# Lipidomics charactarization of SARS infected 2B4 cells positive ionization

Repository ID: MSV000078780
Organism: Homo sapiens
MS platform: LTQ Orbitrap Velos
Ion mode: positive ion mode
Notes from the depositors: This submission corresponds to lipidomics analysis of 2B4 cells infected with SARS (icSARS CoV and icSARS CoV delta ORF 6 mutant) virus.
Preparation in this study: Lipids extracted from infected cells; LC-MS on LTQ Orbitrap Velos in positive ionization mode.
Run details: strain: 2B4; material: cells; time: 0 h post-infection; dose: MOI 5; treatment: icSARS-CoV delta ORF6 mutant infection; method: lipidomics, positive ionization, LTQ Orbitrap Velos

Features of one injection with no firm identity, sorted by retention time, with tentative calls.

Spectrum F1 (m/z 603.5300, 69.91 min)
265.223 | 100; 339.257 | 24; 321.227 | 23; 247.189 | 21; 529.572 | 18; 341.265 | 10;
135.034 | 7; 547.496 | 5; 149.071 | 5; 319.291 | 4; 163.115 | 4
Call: Tentative composition C39H71O4+. A better scan would help confirm this. Some main peaks are unassigned, so the spectrum may be mixed.

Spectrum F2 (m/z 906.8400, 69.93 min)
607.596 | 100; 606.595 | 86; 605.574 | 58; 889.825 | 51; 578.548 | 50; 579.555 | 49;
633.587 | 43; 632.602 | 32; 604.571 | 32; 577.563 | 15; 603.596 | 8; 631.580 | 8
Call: Tentative composition C57H110NO6+. The selected precursor is its M+2 isotope peak.

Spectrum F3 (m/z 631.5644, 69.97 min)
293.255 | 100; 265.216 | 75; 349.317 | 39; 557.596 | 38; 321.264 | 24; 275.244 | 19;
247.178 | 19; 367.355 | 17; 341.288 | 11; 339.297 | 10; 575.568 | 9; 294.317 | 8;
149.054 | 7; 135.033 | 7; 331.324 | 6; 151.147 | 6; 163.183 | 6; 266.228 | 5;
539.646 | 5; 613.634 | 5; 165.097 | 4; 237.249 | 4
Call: Tentative composition C41H75O4+. Some main peaks are unassigned, so the spectrum may be mixed.

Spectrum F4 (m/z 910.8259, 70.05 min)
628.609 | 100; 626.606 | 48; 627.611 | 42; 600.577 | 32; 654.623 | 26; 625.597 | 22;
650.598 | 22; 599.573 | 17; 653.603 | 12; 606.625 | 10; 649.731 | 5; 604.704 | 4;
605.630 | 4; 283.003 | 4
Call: Tentative composition C59H108NO5+. A better scan would help confirm this.

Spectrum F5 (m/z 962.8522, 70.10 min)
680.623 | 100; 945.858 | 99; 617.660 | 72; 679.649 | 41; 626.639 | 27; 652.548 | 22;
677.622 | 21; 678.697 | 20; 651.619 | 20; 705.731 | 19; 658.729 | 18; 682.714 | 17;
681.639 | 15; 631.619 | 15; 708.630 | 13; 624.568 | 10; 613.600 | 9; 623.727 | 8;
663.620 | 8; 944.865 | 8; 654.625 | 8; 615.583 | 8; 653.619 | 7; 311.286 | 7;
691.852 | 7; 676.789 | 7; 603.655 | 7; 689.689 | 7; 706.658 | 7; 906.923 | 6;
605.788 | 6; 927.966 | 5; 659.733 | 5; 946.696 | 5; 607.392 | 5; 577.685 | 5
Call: Tentative composition C63H112NO5+. This ion alone may not settle the call.

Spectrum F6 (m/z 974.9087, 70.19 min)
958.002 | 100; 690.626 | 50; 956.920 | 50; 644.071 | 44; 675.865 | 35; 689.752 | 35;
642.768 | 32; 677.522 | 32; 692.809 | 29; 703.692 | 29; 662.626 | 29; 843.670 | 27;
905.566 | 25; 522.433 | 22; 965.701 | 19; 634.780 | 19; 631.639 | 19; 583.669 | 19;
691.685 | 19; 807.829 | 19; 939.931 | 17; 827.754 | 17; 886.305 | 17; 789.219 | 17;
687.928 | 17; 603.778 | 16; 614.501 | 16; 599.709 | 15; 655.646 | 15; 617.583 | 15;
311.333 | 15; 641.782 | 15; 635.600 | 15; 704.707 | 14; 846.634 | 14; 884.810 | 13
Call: Tentative composition C62H120NO6+.

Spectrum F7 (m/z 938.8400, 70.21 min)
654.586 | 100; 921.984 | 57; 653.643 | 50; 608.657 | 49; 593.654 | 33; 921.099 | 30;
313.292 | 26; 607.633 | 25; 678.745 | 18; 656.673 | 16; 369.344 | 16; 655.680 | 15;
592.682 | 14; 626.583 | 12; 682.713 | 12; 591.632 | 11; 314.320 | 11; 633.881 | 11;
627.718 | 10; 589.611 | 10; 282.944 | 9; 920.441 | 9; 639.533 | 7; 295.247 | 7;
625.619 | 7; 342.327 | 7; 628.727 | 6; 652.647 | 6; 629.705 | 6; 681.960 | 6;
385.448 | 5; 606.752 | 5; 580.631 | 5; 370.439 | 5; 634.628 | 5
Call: Tentative composition C61H110NO5+. The selected precursor is its M+2 isotope peak.

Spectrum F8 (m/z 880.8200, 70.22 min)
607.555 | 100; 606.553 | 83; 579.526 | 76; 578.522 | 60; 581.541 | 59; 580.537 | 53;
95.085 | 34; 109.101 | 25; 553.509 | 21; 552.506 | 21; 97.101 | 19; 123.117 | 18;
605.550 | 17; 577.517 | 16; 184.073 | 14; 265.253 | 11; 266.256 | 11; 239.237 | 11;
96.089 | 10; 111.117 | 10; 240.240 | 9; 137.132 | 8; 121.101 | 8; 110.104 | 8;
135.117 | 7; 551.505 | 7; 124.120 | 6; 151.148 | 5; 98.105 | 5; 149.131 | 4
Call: Tentative composition C55H108NO6+. The selected precursor is its M+2 isotope peak.
